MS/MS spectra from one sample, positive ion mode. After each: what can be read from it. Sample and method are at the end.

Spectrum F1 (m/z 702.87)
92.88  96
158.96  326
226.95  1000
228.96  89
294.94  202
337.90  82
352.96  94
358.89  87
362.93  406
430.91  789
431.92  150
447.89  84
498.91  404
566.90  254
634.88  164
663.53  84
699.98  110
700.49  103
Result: Probably not a sample metabolite as such: salt cluster ion, C10H6O16F6Na9+. tR 11.4 min.

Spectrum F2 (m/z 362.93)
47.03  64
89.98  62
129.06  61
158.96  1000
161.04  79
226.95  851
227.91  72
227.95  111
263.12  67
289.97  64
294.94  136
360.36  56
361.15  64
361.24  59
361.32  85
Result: Likely inorganic or metal-containing ion. tR 11.0 min.

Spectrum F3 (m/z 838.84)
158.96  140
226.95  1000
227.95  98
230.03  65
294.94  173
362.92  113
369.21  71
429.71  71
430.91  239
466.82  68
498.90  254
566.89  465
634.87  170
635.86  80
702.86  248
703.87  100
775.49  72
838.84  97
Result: Probably not a sample metabolite as such: salt cluster ion, C12H8O20F6Na11+. This scan alone may not settle the call. tR 12.0 min.

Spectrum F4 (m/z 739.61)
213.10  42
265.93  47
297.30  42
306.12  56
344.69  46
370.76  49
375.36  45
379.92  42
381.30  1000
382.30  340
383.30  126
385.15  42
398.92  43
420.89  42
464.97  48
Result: Best ion formula, uncertain: C42H84NaO8+. This scan alone may not settle the call. tR 9.4 min.

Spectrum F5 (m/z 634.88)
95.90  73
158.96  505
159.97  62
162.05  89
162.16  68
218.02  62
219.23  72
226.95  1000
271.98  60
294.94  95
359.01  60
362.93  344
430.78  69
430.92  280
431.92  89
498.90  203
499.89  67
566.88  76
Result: Likely inorganic or metal-containing ion. tR 12.4 min.

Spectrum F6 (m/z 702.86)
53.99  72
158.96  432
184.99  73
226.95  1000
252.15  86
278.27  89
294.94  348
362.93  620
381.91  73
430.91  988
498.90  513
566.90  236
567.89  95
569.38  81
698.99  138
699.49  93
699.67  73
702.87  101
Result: Probably not a sample metabolite as such: salt cluster ion, C10H6O16F6Na9+. tR 11.9 min.

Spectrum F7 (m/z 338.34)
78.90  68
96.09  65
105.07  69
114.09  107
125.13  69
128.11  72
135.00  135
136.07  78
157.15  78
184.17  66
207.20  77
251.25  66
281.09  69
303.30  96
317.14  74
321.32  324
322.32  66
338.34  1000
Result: Best ion formula, uncertain: C22H44NO+. tR 10.4 min.

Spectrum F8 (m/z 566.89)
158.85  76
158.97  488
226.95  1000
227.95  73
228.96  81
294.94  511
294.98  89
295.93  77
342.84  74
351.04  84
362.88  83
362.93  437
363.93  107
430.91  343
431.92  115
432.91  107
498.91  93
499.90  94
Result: Likely inorganic or metal-containing ion. This scan alone may not settle the call. tR 11.8 min.

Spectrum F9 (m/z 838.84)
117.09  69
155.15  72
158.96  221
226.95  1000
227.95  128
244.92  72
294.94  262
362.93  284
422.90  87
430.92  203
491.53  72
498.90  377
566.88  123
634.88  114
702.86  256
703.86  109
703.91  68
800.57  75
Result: Probably not a sample metabolite as such: salt cluster ion, C12H8O20F6Na11+. This scan alone may not settle the call. tR 11.5 min.

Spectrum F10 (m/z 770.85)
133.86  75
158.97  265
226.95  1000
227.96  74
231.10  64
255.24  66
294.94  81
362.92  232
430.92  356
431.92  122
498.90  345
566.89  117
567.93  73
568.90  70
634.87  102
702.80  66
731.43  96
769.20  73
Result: Probably not a sample metabolite as such: salt cluster ion, C11H7O18F6Na10+. This scan alone may not settle the call. tR 12.3 min.

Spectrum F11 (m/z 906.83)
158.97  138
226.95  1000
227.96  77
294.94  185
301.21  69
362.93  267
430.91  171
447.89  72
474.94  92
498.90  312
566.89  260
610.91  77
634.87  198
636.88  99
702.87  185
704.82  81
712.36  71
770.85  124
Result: Probably not a sample metabolite as such: salt cluster ion, C13H13O26Na14+. tR 12.0 min.

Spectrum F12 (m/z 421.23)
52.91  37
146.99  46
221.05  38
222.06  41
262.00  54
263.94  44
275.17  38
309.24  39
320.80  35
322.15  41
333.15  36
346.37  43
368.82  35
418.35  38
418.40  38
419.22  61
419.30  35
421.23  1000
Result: Best ion formula, uncertain: C18H39NaO7P+. tR 6.4 min.

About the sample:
Acquired on: maXis
Preparation in this study: Compounds in DMSO at 10 mM, pooled from plate wells, analysed by LC-MS/MS on a maXis qTOF.
Material: pooled drug library compounds in DMSO
Extract: DMSO
Run type: standard
Title: FDA(Selleckchemicals) NIHcollectionIandII
